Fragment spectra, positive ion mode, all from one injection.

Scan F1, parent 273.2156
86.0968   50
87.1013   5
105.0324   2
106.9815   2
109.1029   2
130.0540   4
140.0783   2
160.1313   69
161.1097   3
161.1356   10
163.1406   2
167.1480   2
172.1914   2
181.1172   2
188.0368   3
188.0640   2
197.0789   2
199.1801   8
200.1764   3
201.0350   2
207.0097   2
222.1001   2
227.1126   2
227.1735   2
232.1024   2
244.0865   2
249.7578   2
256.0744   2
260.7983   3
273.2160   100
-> C14H29N2O3+; most likely C14H28N2O3 as [M+H]+. No structure assigned. A better scan would help confirm this. Confidence 0.84. Eluted at 3.6 min.
Peak formulas, by exact mass: 273.2160 C14H29N2O3+ (precursor) | 199.1801 C11H23N2O+ (C3H6O2 lost) | 160.1313 C8H18NO2+ (C6H11NO lost)

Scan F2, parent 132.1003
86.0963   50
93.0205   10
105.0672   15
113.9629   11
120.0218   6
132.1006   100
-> C6H14NO2+; most likely C6H13NO2 as [M+H]+. No structure assigned. A better scan would help confirm this. Confidence 0.80. Eluted at 3.7 min.
Possible structures for C6H13NO2 [M+H]+ (probability): Isoleucine, CCC(C)C(N)C(=O)O, p=0.24 | Leucine, CC(C)CC(N)C(=O)O, p=0.03 | other, p=0.73
Peak formulas, by exact mass: 132.1006 C6H14NO2+ (precursor) | 86.0963 C5H12N+ (CH2O2 lost)

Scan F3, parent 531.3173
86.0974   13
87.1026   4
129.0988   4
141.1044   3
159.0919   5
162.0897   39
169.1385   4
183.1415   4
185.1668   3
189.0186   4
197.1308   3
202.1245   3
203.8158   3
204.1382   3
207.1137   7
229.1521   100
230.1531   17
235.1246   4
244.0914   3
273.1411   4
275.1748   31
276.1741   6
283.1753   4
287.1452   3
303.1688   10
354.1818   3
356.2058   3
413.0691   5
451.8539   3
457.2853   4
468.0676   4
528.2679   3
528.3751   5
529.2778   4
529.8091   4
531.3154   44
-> Best ion formula, uncertain: C28H43N4O6+. Confidence 0.61. Eluted at 3.8 min.
Possible structures for C28H42N4O6 [M+H]+ (probability): CC(=CO)C(=O)C(CC(C)C)NC(=O)CNC(=O)C(CC(C)C)NC(=O)C(CCc1ccccc1)NC=O, p=0.14 | CCC(C)C(NC(=O)C(CCc1ccccc1)NC=O)C(=O)NCC(=O)NC(CC(C)C)C(=O)C1(C)CO1, p=0.08 | other, p=0.78
Peak formulas, by exact mass: 531.3154 C28H43N4O6+ (precursor) | 303.1688 C17H23N2O3+ | 276.1741 C20H22N+ | 275.1748 C16H23N2O2+ | 273.1411 C12H21N2O5+ | 229.1521 C11H21N2O3+ | 207.1137 C16H15+ | 162.0897 C10H12NO+

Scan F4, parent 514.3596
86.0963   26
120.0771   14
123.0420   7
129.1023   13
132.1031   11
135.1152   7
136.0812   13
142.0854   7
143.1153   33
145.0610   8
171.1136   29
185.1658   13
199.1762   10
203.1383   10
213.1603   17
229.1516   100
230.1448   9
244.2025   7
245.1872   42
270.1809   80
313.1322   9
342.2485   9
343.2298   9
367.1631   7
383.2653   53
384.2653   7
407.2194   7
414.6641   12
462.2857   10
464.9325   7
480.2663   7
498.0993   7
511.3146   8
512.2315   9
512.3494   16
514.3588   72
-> C25H48N5O6+; most likely C25H47N5O6 as [M+H]+. No structure assigned. A better scan would help confirm this. Confidence 0.92. Eluted at 3.8 min.
Peak formulas, by exact mass: 514.3588 C25H48N5O6+ (precursor) | 383.2653 C24H35N2O2+ (CH13N3O4 lost) | 343.2298 C16H31N4O4+ (C9H17NO2 lost) | 245.1872 C17H25O+ | 244.2025 C17H26N+ | 229.1516 C11H21N2O3+ | 203.1383 C9H19N2O3+ | 142.0854 C7H12NO2+ | 135.1152 C10H15+ | 123.0420 C7H7O2+ | 86.0963 C5H12N+

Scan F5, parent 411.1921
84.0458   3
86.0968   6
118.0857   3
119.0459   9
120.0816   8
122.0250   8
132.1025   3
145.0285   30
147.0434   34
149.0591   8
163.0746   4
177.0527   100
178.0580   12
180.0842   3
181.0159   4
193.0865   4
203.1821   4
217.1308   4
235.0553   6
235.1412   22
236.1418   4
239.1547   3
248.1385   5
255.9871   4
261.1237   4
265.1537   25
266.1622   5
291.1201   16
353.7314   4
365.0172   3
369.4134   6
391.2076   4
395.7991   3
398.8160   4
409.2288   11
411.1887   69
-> [M+H]+ of C23H26N2O5; best candidate, uncertain: COc1cc(C=CC(=O)NCCCCNC(=O)C=Cc2ccc(O)cc2)ccc1O. Confidence 0.50. Eluted at 3.8 min.
Possible structures for C23H26N2O5 [M+H]+ (probability): COc1cc(C=CC(=O)NCCCCNC(=O)C=Cc2ccc(O)cc2)ccc1O, p=0.50 | Coumaroyl feruloylputrescine, COc1cc(C=CC(=O)N(CCCCN)C(=O)C=Cc2ccc(O)cc2)ccc1O, p=0.04 | other, p=0.46
Peak formulas, by exact mass: 411.1887 C23H27N2O5+ (precursor) | 291.1201 C16H19O5+ (C7H8N2 lost) | 265.1537 C14H21N2O3+ (C9H6O2 lost) | 235.1412 C13H19N2O2+ (C10H8O3 lost) | 177.0527 C10H9O3+ | 149.0591 C9H9O2+ | 147.0434 C9H7O2+ | 86.0968 C5H12N+

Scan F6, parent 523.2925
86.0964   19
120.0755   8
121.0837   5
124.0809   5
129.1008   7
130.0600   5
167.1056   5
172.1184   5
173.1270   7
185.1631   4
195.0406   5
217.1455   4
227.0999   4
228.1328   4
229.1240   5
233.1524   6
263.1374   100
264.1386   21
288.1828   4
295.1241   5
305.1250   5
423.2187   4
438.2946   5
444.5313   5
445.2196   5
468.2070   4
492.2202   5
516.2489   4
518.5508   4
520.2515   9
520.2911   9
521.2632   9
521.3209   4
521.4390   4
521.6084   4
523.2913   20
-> Small ions: 121.0837 C5H13O3+, 86.0964 C5H12N+. Possible markers: 86.0964 (leucine or isoleucine immonium). Eluted at 3.9 min.

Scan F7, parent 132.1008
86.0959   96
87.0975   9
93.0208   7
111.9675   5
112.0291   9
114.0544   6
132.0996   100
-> C6H14NO2+; most likely C6H13NO2 as [M+H]+. No structure assigned. Class: Carboxylic acids and derivatives. A better scan would help confirm this. Confidence 0.92. Eluted at 3.9 min.
Possible structures for C6H13NO2 [M+H]+ (probability): Leucine, CC(C)CC(N)C(=O)O, p=0.41 | Isoleucine, CCC(C)C(N)C(=O)O, p=0.08 | other, p=0.51
Peak formulas, by exact mass: 132.0996 C6H14NO2+ (precursor) | 86.0959 C5H12N+ (CH2O2 lost)

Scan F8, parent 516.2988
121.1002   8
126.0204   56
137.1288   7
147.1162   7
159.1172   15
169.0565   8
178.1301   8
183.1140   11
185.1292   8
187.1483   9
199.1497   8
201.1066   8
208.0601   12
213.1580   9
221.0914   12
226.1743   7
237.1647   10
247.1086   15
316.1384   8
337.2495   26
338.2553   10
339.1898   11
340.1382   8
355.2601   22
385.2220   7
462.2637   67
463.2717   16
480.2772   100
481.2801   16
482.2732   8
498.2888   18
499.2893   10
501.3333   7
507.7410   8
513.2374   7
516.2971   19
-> [M+H]+ of C26H45NO7S; best candidate, uncertain: taurohyocholic acid, CC(CCC(=O)NCCS(=O)(=O)O)C1CCC2C3C(O)C(O)C4CC(O)CCC4(C)C3CCC12C. Class: Steroids and steroid derivatives. Confidence 0.53. Eluted at 3.9 min.
Possible structures for C26H45NO7S [M+H]+ (probability): taurohyocholic acid, CC(CCC(=O)NCCS(=O)(=O)O)C1CCC2C3C(O)C(O)C4CC(O)CCC4(C)C3CCC12C, p=0.53 | CC(CCC(=O)NCCS(=O)(=O)O)C1CCC2C3CC(O)C4CC(O)CCC4(C)C3CC(O)C12C, p=0.07 | CC(CCC(=O)NCCS(=O)(=O)O)C1CCC2C3(O)CCC4CC(O)CCC4(C)C3CC(O)C12C, p=0.05 | other, p=0.35
Peak formulas, by exact mass: 516.2971 C26H46NO7S+ (precursor) | 499.2893 C26H45NO6S+• | 463.2717 C26H41NO4S+• | 462.2637 C26H40NO4S+ (3 H2O lost) | 385.2220 C17H37O7S+ (C9H9N lost) | 355.2601 C24H35O2+ (C2H11NO5S lost) | 337.2495 C24H33O+ (C2H13NO6S lost) | 247.1086 C18H15O+ | 237.1647 C15H25S+ | 199.1497 C12H23S+ | 183.1140 C14H15+ | 147.1162 C11H15+ | 126.0204 C2H8NO3S+ | 121.1002 C9H13+

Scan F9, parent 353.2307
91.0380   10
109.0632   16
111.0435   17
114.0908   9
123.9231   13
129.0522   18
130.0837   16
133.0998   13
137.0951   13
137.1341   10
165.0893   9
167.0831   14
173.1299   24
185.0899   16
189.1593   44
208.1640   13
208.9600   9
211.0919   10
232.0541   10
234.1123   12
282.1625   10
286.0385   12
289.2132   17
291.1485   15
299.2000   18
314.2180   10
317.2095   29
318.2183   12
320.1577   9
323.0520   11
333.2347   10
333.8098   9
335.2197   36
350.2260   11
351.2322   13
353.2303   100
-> C20H33O5+; most likely C20H32O5 as [M+H]+. No structure assigned. Eluted at 4.1 min.

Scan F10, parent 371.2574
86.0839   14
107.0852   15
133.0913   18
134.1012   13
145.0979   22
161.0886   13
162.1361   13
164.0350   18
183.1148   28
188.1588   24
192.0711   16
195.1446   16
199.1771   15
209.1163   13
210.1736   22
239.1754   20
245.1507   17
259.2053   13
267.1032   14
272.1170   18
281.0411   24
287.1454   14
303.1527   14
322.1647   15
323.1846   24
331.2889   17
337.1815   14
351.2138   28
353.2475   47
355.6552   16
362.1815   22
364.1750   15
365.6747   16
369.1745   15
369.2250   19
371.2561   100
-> Best ion formula, uncertain: C24H35O3+. Some main peaks are unassigned, so the spectrum may be mixed. Eluted at 4.2 min.

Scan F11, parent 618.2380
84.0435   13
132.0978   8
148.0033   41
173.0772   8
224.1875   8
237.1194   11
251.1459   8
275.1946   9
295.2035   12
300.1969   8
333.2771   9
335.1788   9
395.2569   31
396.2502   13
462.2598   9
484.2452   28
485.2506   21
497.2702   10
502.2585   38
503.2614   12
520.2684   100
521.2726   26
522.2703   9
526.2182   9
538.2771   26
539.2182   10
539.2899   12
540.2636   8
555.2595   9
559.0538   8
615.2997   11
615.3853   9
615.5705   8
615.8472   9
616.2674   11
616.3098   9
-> Best ion formula, uncertain: C26H45NNaO10S2+. Class: Steroids and steroid derivatives. Confidence 0.67. Eluted at 4.3 min.
Possible structures for C26H45NO10S2 [M+Na]+ (probability): 3-Sulfocholyltaurine, CC(CCC(=O)NCCS(=O)(=O)O)C1CCC2C3C(O)CC4CC(OS(=O)(=O)O)CCC4(C)C3CC(O)C12C, p=0.14 | CC(CCC(=O)NCCS(=O)(=O)O)C1CCC2C3C(OS(=O)(=O)O)CC4CC(O)CCC4(C)C3CC(O)C12C, p=0.04 | other, p=0.82
Peak formulas, by exact mass: 538.2771 C26H45NNaO7S+ (SO3 lost) | 520.2684 C26H43NNaO6S+ (H2O4S lost) | 462.2598 C24H41NNaO4S+ (C2H4O6S lost) | 300.1969 C16H30NO2S+ | 275.1946 C16H28NaO2+ | 173.0772 C6H14NaO4+ | 148.0033 C2H7NNaO3S+ | 84.0435 C4H6NO+

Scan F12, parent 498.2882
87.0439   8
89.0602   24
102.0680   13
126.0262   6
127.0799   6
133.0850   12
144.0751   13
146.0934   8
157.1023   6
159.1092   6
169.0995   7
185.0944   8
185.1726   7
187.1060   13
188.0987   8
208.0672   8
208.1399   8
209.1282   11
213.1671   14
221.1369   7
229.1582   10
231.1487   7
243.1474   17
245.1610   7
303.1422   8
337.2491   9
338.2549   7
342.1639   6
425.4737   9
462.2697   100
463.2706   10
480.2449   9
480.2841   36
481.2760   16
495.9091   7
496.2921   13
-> Best ion formula, uncertain: C26H44NO6S+. Eluted at 4.4 min.

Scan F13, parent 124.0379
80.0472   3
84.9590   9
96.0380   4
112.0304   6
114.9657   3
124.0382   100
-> The ion is C6H6NO2+. A better scan would help confirm this. Eluted at 4.4 min.

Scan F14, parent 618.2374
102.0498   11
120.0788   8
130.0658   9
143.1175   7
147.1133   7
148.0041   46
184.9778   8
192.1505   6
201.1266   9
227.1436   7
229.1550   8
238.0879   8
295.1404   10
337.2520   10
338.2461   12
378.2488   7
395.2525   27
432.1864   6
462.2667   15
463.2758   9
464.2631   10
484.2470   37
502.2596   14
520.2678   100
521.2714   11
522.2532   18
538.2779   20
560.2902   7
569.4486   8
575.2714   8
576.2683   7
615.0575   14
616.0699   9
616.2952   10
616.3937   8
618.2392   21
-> [M+Na]+ of C26H45NO10S2; a weak lead is 3-Sulfocholyltaurine, CC(CCC(=O)NCCS(=O)(=O)O)C1CCC2C3C(O)CC4CC(OS(=O)(=O)O)CCC4(C)C3CC(O)C12C or something close to it. Class: Steroids and steroid derivatives. Confidence 0.51. Eluted at 4.5 min.
Possible structures for C26H45NO10S2 [M+Na]+ (probability): 3-Sulfocholyltaurine, CC(CCC(=O)NCCS(=O)(=O)O)C1CCC2C3C(O)CC4CC(OS(=O)(=O)O)CCC4(C)C3CC(O)C12C, p=0.12 | CC(CCC(=O)NCCS(=O)(=O)O)C1CCC2C3C(OS(=O)(=O)O)CC4CC(O)CCC4(C)C3CC(O)C12C, p=0.03 | other, p=0.85
Peak formulas, by exact mass: 618.2392 C26H45NNaO10S2+ (precursor) | 538.2779 C26H45NNaO7S+ (SO3 lost) | 522.2532 C24H44NO7S2+ (C2HNaO3 lost) | 520.2678 C26H43NNaO6S+ (H2O4S lost) | 238.0879 C12H16NO2S+ | 229.1550 C14H22NaO+ | 201.1266 C14H17O+ | 148.0041 C4H6NO3S+ | 120.0788 C8H10N+

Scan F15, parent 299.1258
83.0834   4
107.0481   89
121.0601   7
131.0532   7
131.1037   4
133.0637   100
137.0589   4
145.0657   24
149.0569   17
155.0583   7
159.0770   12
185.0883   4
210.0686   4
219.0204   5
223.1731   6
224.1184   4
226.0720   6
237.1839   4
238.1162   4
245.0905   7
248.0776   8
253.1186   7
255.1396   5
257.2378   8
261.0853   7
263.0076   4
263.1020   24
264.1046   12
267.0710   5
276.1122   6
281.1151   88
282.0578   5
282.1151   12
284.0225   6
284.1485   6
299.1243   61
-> Likely Enterolactone, O=C1OCC(Cc2cccc(O)c2)C1Cc1cccc(O)c1 or a close isomer (C18H18O4, [M+H]+). A better scan would help confirm this. Confidence 0.83. Eluted at 4.5 min.
Possible structures for C18H18O4 [M+H]+ (probability): Enterolactone, O=C1OCC(Cc2cccc(O)c2)C1Cc1cccc(O)c1, p=0.31 | 3,4-bis[(4-hydroxyphenyl)methyl]oxolan-2-one, O=C1OCC(Cc2ccc(O)cc2)C1Cc1ccc(O)cc1, p=0.03 | other, p=0.66
Peak formulas, by exact mass: 299.1243 C18H19O4+ (precursor) | 281.1151 C18H17O3+ (H2O lost) | 253.1186 C17H17O2+ (CH2O2 lost) | 137.0589 C8H9O2+ (C10H10O2 lost) | 133.0637 C9H9O+ (C9H10O3 lost) | 107.0481 C7H7O+ (C11H12O3 lost)

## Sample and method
Organism: Mus musculus
Mass spectrometer: maXis
Study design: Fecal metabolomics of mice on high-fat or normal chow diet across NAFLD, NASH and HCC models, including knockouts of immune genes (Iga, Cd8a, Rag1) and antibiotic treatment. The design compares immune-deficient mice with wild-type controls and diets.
Strain: C57Bl/6
Treatment: normal chow diet
Method: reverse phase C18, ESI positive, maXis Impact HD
Extract: ethanol-water (9:1)
Antibiotics: none
Genotype: wild type
Time: 6 months
Material: feces
Title: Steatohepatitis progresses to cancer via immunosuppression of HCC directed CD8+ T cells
